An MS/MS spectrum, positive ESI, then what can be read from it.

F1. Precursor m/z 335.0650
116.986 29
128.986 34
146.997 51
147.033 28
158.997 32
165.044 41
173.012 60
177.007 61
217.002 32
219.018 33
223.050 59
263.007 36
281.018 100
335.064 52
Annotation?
Likely metal adduct ion. (p = 0.82). It comes off at 125 s.

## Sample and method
Organism: Solanum lycopersicum
MS platform: Q Exactive
Extract: methanol-water (1:1)
Material: Endocarp
Method: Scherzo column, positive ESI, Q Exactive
Title: Tomato Endophyte Positive Mode
Tags: Tomato, Endophyte
